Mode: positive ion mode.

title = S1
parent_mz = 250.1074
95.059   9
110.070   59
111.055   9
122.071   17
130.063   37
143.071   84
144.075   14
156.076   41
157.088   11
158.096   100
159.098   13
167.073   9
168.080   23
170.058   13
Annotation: Fragments with one fitting formula: 158.096 C11H12N+, 111.055 C5H7N2O+. Tentative formulas, best first: C14H12N5+ (71% of fragment height). It comes off at 2.8 min.

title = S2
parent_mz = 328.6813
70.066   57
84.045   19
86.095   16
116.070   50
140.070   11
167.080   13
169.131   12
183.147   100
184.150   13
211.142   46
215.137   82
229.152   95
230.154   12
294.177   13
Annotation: Fragments with one fitting formula: 116.070 C5H10NO2+, 86.095 C5H12N+, 84.045 C4H6NO+, 70.066 C4H8N+. It comes off at 3.0 min.

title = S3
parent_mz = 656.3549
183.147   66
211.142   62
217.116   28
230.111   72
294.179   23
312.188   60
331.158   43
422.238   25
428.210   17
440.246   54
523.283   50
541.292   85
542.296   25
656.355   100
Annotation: Unassigned. It comes off at 3.0 min.

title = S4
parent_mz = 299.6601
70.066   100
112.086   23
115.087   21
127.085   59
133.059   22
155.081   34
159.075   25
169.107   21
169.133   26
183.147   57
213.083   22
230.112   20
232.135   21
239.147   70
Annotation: Fragments with one fitting formula: 70.066 C4H8N+. It comes off at 3.0 min.

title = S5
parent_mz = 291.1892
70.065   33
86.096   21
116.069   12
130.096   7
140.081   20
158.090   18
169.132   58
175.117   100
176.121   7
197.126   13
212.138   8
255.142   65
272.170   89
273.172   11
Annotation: Fragments with one fitting formula: 116.069 C5H10NO2+, 86.096 C5H12N+, 70.065 C4H8N+. It comes off at 3.1 min.

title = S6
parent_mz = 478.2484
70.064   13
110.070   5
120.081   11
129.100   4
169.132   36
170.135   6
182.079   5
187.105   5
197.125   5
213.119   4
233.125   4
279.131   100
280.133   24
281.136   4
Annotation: Fragments with one fitting formula: 120.081 C8H10N+, 70.064 C4H8N+. It comes off at 3.1 min.

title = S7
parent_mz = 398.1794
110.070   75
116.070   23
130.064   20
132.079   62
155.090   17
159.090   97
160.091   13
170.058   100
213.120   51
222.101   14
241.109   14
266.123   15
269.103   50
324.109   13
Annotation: Fragments with one fitting formula: 116.070 C5H10NO2+. It comes off at 3.2 min.

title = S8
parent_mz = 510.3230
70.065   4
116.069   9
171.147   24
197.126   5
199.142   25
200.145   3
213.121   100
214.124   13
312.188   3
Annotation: Likely CC(C)C(N)C(=O)NC(C(=O)NC(C(=O)N1CCCC1C(=O)N1CCCC1C(=O)O)C(C)C)C(C)C or a close isomer (C25H43N5O6, [M+H]+). Class: Polypeptides. It comes off at 3.3 min.
Candidates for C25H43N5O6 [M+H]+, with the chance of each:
- 78% CC(C)C(N)C(=O)NC(C(=O)NC(C(=O)N1CCCC1C(=O)N1CCCC1C(=O)O)C(C)C)C(C)C
- 22% none of these

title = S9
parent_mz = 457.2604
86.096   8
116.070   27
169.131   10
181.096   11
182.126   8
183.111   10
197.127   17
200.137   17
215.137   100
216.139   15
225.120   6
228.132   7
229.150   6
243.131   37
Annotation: Composition C21H37N4O7+; not identified further. It comes off at 3.4 min.

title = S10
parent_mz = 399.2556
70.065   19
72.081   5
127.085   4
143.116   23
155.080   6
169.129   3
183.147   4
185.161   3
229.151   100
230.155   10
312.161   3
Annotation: Assigned ions: 143.116 C7H15N2O+, 70.065 C4H8N+. Ion C19H35N4O5+, likely [M+H]+ of C19H34N4O5; structure open. It comes off at 3.4 min.

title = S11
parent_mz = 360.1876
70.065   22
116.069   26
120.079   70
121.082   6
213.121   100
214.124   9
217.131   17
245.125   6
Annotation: Fragments: 120.079 C8H10N+, 116.069 C5H10NO2+, 70.065 C4H8N+. Composition C19H26N3O4+; not identified further. Class: Polypeptides. It comes off at 3.5 min.

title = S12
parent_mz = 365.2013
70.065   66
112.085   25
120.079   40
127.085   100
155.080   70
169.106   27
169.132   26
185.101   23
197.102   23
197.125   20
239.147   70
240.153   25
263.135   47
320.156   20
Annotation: Fragments with one fitting formula: 70.065 C4H8N+. It comes off at 3.5 min.

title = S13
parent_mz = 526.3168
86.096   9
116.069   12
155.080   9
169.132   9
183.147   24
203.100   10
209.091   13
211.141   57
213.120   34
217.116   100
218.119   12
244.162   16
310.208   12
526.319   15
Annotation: Ion formula probably C22H49NNaO11+. This ion alone may not settle the call. Some main peaks are unassigned, so the spectrum may be mixed. It comes off at 3.5 min.

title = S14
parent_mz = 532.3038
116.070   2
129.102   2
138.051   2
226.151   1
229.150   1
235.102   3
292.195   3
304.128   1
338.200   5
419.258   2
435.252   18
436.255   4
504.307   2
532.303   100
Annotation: Losses from the precursor: CO to 504.307. Fragments with one fitting formula: 116.070 C5H10NO2+. It comes off at 3.6 min.

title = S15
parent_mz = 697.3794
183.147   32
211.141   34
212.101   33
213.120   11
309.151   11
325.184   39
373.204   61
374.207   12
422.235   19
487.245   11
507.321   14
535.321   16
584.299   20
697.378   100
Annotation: Unassigned. It comes off at 3.6 min.

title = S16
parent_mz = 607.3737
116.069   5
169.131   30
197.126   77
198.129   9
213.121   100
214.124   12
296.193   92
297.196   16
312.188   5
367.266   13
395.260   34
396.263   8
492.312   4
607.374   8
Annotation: Fragment formulas: 395.260 C15H35N6O6+, 312.188 C10H26N5O6+, 296.193 C10H26N5O5+. Tentatively CC(C)C(NC(=O)C1CCCN1)C(=O)NC(C(=O)NC(C(=O)N1CCCC1C(=O)N1CCCC1C(=O)O)C(C)C)C(C)C or a related isomer (C30H50N6O7, [M+H]+). Class: Polypeptides. It comes off at 3.6 min.
Candidates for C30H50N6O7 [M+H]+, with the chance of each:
- 65% CC(C)C(NC(=O)C1CCCN1)C(=O)NC(C(=O)NC(C(=O)N1CCCC1C(=O)N1CCCC1C(=O)O)C(C)C)C(C)C
- 4% CC(C)C(N)C(=O)N1CCCC1C(=O)NC(C(=O)NC(C(=O)N1CCCC1C(=O)N1CCCC1C(=O)O)C(C)C)C(C)C (in silico)
- 31% none of these

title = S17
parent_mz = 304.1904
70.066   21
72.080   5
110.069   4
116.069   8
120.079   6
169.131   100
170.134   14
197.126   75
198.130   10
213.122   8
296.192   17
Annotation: Fragments with one fitting formula: 116.069 C5H10NO2+, 70.066 C4H8N+. It comes off at 3.6 min.

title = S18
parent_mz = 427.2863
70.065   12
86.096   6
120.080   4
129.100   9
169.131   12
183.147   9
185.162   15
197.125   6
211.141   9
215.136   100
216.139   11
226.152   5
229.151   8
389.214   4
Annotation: Fragments with one fitting formula: 86.096 C5H12N+, 70.065 C4H8N+. It comes off at 3.6 min.

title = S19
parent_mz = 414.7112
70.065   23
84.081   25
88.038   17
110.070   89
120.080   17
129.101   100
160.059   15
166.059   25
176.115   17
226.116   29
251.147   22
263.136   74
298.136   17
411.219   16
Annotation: Fragments with one fitting formula: 88.038 C3H6NO2+, 84.081 C5H10N+, 70.065 C4H8N+. It comes off at 3.6 min.

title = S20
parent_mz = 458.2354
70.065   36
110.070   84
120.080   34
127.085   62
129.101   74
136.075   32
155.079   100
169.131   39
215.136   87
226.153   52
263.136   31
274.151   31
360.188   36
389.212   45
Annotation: Fragments with one fitting formula: 70.065 C4H8N+. It comes off at 3.7 min.

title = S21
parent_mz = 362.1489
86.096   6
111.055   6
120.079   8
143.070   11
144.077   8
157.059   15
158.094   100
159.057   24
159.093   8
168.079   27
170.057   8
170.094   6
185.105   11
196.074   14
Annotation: Fragments with one fitting formula: 111.055 C5H7N2O+, 86.096 C5H12N+. It comes off at 3.7 min.

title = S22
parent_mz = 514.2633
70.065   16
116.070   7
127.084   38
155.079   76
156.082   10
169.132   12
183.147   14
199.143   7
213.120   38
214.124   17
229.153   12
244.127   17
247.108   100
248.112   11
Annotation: Fragments with one fitting formula: 116.070 C5H10NO2+, 70.065 C4H8N+. It comes off at 3.7 min.

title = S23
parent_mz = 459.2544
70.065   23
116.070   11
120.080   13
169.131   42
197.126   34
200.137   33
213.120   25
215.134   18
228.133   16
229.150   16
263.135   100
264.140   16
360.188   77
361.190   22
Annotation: Fragments with one fitting formula: 120.080 C8H10N+, 116.070 C5H10NO2+, 70.065 C4H8N+. It comes off at 3.7 min.

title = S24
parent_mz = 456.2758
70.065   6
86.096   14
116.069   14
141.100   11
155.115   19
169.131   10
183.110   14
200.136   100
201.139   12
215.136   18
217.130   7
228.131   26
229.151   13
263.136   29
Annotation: Fragments with one fitting formula: 116.069 C5H10NO2+, 86.096 C5H12N+, 70.065 C4H8N+. It comes off at 3.8 min.

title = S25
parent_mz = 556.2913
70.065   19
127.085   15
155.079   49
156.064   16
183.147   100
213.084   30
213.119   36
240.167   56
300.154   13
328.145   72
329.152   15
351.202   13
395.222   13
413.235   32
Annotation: Fragments with one fitting formula: 70.065 C4H8N+. It comes off at 3.8 min.

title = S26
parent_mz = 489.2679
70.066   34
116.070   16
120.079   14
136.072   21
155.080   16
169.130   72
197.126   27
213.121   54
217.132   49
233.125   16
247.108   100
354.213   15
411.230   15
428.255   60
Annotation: Fragments with one fitting formula: 116.070 C5H10NO2+, 70.066 C4H8N+. It comes off at 3.8 min.

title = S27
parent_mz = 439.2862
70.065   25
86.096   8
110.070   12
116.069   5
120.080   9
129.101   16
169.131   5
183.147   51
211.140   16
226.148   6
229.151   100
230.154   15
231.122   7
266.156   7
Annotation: Fragments with one fitting formula: 86.096 C5H12N+, 70.065 C4H8N+. It comes off at 3.8 min.

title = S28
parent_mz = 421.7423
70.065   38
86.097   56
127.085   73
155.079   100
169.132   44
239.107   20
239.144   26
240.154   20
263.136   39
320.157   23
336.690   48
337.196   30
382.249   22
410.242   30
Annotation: Fragments with one fitting formula: 86.097 C5H12N+, 70.065 C4H8N+. It comes off at 3.9 min.

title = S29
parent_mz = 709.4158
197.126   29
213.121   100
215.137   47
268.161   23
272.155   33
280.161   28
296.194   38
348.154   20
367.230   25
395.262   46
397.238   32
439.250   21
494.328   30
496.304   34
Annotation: Ion formula probably C31H65O17+. This scan alone may not settle the call. Some main peaks are unassigned, so the spectrum may be mixed. It comes off at 3.9 min.

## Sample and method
Source given for the study: food metagenome
Acquired on: maXis
Extract: ethanol-water
Method: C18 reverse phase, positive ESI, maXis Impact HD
Material: food
Title: GFOP - Food - Plate1-26;28
